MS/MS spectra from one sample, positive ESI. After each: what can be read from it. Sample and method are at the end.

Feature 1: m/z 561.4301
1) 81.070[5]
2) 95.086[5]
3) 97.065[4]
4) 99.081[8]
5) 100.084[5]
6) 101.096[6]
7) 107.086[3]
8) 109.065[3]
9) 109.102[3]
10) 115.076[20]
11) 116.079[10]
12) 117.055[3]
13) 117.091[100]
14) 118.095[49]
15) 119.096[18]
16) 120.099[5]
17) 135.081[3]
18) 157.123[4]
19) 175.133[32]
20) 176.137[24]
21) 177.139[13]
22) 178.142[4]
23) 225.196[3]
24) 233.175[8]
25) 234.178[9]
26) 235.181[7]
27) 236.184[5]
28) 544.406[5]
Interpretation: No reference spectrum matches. No formula scored well. Small ions: 117.091 C6H13O2+, 115.076 C6H11O2+, 101.096 C6H13O+, 99.081 C6H11O+, 81.070 C6H9+. RT = 8.5 min

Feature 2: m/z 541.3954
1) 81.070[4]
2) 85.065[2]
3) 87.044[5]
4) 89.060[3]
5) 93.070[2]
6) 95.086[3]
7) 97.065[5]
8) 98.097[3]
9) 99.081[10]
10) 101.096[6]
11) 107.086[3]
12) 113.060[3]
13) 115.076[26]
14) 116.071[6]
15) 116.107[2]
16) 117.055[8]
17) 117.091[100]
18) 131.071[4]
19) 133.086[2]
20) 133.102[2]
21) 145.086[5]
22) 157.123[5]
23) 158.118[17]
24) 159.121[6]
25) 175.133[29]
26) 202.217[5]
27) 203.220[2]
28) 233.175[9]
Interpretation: Tentatively PPG (9), CC(O)COC(C)COC(C)COC(C)COC(C)COC(C)COC(C)COC(C)COC(C)CO (C27H56O10, [M+H]+). Likely class: Organooxygen compounds. RT = 8.6 min.
Candidates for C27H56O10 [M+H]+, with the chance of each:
- PPG (9), CC(O)COC(C)COC(C)COC(C)COC(C)COC(C)COC(C)COC(C)COC(C)CO: 0.64
- none of these: 0.36
Peak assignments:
- 81.070 C6H9+
- 87.044 C4H7O2+
- 97.065 C6H9O+
- 99.081 C6H11O+
- 101.096 C6H13O+
- 115.076 C6H11O2+
- 117.055 C5H9O3+
- 117.091 C6H13O2+
- 131.071 C6H11O3+
- 145.086 C7H13O3+
- 157.123 C9H17O2+
- 175.133 C9H19O3+
- 233.175 C12H25O4+

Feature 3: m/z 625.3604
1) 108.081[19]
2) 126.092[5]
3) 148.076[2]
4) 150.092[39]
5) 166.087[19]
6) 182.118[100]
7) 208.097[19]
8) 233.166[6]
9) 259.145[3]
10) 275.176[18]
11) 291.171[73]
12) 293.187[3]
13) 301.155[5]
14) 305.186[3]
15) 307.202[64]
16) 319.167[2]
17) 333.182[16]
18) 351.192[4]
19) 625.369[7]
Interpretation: Best ion formula, uncertain: C34H49N4O7+. RT = 8.6 min.
Peak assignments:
- 108.081 C7H10N+
- 126.092 C7H12NO+
- 150.092 C9H12NO+
- 166.087 C9H12NO2+
- 182.118 C10H16NO2+
- 208.097 C11H14NO3+
- 233.166 C14H21N2O+
- 275.176 C16H23N2O2+
- 291.171 C16H23N2O3+
- 301.155 C17H21N2O3+
- 307.202 C17H27N2O3+
- 333.182 C18H25N2O4+

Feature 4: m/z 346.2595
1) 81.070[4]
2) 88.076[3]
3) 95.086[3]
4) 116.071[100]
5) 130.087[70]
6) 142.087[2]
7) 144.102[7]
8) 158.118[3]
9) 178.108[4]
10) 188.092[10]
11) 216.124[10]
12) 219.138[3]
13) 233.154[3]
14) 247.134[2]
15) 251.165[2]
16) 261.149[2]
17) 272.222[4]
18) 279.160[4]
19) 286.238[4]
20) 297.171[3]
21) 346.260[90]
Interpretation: Best ion formula, uncertain: C18H36NO5+. RT = 8.5 min.
Peak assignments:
- 116.071 C5H10NO2+
- 130.087 C6H12NO2+
- 144.102 C7H14NO2+
- 188.092 C8H14NO4+
- 216.124 C10H18NO4+
- 272.222 C15H30NO3+ (C3H6O2 lost)
- 346.260 C18H36NO5+ (precursor)

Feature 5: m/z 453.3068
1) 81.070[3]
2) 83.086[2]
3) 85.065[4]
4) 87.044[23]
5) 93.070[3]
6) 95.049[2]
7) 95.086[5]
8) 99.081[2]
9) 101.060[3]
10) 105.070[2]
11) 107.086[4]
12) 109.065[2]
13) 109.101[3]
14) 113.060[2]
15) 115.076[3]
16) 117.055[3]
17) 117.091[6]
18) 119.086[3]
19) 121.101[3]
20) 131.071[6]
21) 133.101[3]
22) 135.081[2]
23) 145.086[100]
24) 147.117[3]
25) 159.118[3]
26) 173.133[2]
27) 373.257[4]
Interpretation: Best ion formula, uncertain: C22H45O9+. RT = 8.5 min.
Peak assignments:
- 87.044 C4H7O2+
- 95.086 C7H11+
- 117.091 C6H13O2+
- 131.071 C6H11O3+
- 145.086 C7H13O3+

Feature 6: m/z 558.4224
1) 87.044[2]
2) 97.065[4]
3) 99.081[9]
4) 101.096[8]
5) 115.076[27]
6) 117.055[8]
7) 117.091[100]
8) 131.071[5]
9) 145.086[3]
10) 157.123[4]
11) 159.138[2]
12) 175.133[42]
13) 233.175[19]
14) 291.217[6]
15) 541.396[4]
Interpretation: Tentatively PPG (9), CC(O)COC(C)COC(C)COC(C)COC(C)COC(C)COC(C)COC(C)COC(C)CO (C27H56O10, [M+NH4]+). Likely class: Organooxygen compounds. RT = 8.6 min.
Candidates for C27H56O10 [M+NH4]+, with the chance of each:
- PPG (9), CC(O)COC(C)COC(C)COC(C)COC(C)COC(C)COC(C)COC(C)COC(C)CO: 0.67
- none of these: 0.33
Peak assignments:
- 99.081 C6H11O+
- 101.096 C6H13O+
- 115.076 C6H11O2+
- 117.055 C5H9O3+
- 117.091 C6H13O2+
- 131.071 C6H11O3+
- 157.123 C9H17O2+
- 175.133 C9H19O3+
- 233.175 C12H25O4+
- 291.217 C15H31O5+
- 541.396 C27H57O10+ (NH3 lost)

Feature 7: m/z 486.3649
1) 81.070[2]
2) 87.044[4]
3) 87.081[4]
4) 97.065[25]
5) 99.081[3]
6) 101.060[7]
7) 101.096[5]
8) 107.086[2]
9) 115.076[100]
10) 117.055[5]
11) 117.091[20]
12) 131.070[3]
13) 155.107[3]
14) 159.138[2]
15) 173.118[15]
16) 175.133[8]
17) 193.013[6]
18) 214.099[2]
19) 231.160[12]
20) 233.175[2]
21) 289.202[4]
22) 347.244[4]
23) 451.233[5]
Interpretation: C23H52NO9+; most likely C23H48O9 as [M+NH4]+. No structure assigned. RT = 8.6 min.
Peak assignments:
- 87.044 C4H7O2+
- 87.081 C5H11O+
- 97.065 C6H9O+
- 101.060 C5H9O2+
- 101.096 C6H13O+
- 115.076 C6H11O2+
- 117.055 C5H9O3+
- 117.091 C6H13O2+
- 173.118 C9H17O3+
- 175.133 C9H19O3+
- 231.160 C12H23O4+

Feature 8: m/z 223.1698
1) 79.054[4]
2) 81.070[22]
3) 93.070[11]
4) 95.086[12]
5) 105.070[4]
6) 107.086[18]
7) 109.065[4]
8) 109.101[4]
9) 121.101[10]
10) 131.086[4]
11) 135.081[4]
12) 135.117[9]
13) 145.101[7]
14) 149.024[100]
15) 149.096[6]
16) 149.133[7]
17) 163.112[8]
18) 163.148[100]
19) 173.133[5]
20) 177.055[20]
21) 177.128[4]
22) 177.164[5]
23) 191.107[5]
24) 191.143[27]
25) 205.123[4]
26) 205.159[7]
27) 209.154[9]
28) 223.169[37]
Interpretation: Ion formula C14H23O2+; adduct and structure open. RT = 9.0 min.
Peak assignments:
- 79.054 C6H7+
- 81.070 C6H9+
- 93.070 C7H9+
- 95.086 C7H11+
- 107.086 C8H11+
- 109.065 C7H9O+
- 109.101 C8H13+
- 121.101 C9H13+
- 135.081 C9H11O+ (C5H12O lost)
- 135.117 C10H15+ (C4H8O2 lost)
- 145.101 C11H13+ (C3H10O2 lost)
- 149.096 C10H13O+ (C4H10O lost)
- 149.133 C11H17+ (C3H6O2 lost)
- 163.112 C11H15O+ (C3H8O lost)
- 163.148 C12H19+ (C2H4O2 lost)
- 173.133 C13H17+ (CH6O2 lost)
- 177.128 C12H17O+ (C2H6O lost)
- 177.164 C13H21+ (CH2O2 lost)
- 191.143 C13H19O+ (CH4O lost)
- 205.159 C14H21O+ (H2O lost)
- 209.154 C13H21O2+ (CH2 lost)
- 223.169 C14H23O2+ (precursor)

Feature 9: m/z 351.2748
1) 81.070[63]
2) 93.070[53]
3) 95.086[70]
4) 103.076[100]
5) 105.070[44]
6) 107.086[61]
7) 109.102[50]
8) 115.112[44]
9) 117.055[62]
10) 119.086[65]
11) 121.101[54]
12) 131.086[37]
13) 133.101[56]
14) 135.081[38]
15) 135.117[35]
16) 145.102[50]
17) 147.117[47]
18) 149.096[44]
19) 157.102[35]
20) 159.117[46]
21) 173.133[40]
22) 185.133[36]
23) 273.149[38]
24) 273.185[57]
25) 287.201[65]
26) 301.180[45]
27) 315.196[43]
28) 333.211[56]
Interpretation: C18H39O6+; most likely C18H38O6 as [M+H]+. No structure assigned. A better scan would help confirm this. RT = 9.0 min.
Peak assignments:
- 81.070 C6H9+
- 93.070 C7H9+
- 95.086 C7H11+
- 103.076 C5H11O2+
- 105.070 C8H9+
- 107.086 C8H11+
- 109.102 C8H13+
- 115.112 C7H15O+
- 117.055 C5H9O3+
- 119.086 C9H11+
- 121.101 C9H13+
- 131.086 C10H11+
- 135.081 C9H11O+
- 135.117 C10H15+
- 145.102 C11H13+
- 147.117 C11H15+
- 149.096 C10H13O+
- 157.102 C12H13+
- 159.117 C12H15+
- 173.133 C13H17+
- 185.133 C14H17+

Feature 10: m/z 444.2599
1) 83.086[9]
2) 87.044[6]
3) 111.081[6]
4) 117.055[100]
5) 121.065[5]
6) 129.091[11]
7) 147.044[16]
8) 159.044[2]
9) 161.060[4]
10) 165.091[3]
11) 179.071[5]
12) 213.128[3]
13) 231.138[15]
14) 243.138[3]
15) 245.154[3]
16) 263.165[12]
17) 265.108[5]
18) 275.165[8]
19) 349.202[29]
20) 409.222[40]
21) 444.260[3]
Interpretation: C22H38NO8+; most likely C22H34O8 as [M+NH4]+. No structure assigned. RT = 8.8 min.
Peak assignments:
- 83.086 C6H11+
- 87.044 C4H7O2+
- 111.081 C7H11O+
- 117.055 C5H9O3+
- 121.065 C8H9O+
- 129.091 C7H13O2+
- 147.044 C9H7O2+
- 179.071 C10H11O3+
- 231.138 C15H19O2+
- 263.165 C16H23O3+
- 349.202 C20H29O5+ (C2H9NO3 lost)
- 409.222 C22H33O7+ (H2O + NH3 lost)
- 444.260 C22H38NO8+ (precursor)

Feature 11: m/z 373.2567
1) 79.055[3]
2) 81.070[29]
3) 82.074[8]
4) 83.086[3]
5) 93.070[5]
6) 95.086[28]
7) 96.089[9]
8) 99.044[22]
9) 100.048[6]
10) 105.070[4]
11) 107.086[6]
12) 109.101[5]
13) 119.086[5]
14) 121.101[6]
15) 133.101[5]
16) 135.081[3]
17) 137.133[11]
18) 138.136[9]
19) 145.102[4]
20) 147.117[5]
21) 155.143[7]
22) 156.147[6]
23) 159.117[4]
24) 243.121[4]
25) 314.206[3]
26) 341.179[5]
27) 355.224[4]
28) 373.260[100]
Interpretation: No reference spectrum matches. No formula scored well. Small ions: 159.117 C12H15+, 155.143 C10H19O+, 147.117 C11H15+, 145.102 C11H13+, 137.133 C10H17+, 135.081 C9H11O+, 121.101 C9H13+, 119.086 C9H11+, 109.101 C8H13+, 107.086 C8H11+, 105.070 C8H9+, 99.044 C5H7O2+, 95.086 C7H11+, 93.070 C7H9+, 83.086 C6H11+, 81.070 C6H9+, 79.055 C6H7+. RT = 9.0 min

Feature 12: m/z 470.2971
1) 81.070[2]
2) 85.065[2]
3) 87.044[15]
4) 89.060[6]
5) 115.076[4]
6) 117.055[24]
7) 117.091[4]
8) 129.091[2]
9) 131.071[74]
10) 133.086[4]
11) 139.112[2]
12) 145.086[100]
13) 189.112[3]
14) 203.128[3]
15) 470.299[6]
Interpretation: C21H44NO10+; most likely C21H40O10 as [M+NH4]+. No structure assigned. RT = 8.6 min.
Candidates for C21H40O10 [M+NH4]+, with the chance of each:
- C=COCCOCCOCCOCCOCCOCCOCCOCCC(=O)OCC: 0.19
- none of these: 0.81
Peak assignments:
- 87.044 C4H7O2+
- 89.060 C4H9O2+
- 115.076 C6H11O2+
- 117.055 C5H9O3+
- 117.091 C6H13O2+
- 131.071 C6H11O3+
- 145.086 C7H13O3+
- 470.299 C21H44NO10+ (precursor)

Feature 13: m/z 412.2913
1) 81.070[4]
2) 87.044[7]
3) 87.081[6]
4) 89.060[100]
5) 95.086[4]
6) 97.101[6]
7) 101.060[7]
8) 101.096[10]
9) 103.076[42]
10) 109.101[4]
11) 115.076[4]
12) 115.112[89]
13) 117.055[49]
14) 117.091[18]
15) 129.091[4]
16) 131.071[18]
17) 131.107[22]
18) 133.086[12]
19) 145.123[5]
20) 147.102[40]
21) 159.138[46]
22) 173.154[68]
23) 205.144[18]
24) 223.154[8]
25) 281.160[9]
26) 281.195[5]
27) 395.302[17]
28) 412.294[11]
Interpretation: Best ion formula, uncertain: C19H42NO8+. RT = 8.9 min.
Peak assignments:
- 81.070 C6H9+
- 87.044 C4H7O2+
- 87.081 C5H11O+
- 89.060 C4H9O2+
- 97.101 C7H13+
- 101.060 C5H9O2+
- 101.096 C6H13O+
- 103.076 C5H11O2+
- 109.101 C8H13+
- 115.076 C6H11O2+
- 115.112 C7H15O+
- 117.055 C5H9O3+
- 117.091 C6H13O2+
- 129.091 C7H13O2+
- 131.071 C6H11O3+
- 131.107 C7H15O2+
- 145.123 C8H17O2+
- 147.102 C7H15O3+
- 159.138 C9H19O2+
- 173.154 C10H21O2+
- 205.144 C10H21O4+
- 223.154 C10H23O5+
- 281.160 C12H25O7+
- 412.294 C19H42NO8+ (precursor)

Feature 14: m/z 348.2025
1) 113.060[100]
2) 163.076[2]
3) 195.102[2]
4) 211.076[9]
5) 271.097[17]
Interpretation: Best ion formula, uncertain: C16H30NO7+. Another ion of the same compound would help confirm this. RT = 8.6 min.
Peak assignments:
- 113.060 C6H9O2+

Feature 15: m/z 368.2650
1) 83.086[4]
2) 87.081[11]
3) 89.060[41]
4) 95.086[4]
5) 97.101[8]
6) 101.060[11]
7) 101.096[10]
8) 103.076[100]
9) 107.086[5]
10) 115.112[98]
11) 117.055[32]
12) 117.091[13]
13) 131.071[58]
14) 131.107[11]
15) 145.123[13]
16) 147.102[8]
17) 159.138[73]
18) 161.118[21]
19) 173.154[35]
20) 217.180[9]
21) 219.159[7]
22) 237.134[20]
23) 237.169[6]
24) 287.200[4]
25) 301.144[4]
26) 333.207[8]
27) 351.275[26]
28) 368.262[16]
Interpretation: C17H38NO7+; most likely C17H34O7 as [M+NH4]+. No structure assigned. RT = 9.0 min.
Peak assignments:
- 83.086 C6H11+
- 87.081 C5H11O+
- 89.060 C4H9O2+
- 95.086 C7H11+
- 97.101 C7H13+
- 101.060 C5H9O2+
- 101.096 C6H13O+
- 103.076 C5H11O2+
- 107.086 C8H11+
- 115.112 C7H15O+
- 117.055 C5H9O3+
- 117.091 C6H13O2+
- 131.071 C6H11O3+
- 131.107 C7H15O2+
- 145.123 C8H17O2+
- 147.102 C7H15O3+
- 159.138 C9H19O2+
- 161.118 C8H17O3+
- 173.154 C10H21O2+
- 217.180 C12H25O3+
- 219.159 C11H23O4+
- 237.134 C10H21O6+
- 237.169 C11H25O5+
- 368.262 C17H38NO7+ (precursor)

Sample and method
Source given for the study: environmental samples
Acquired on: Q Exactive
Material: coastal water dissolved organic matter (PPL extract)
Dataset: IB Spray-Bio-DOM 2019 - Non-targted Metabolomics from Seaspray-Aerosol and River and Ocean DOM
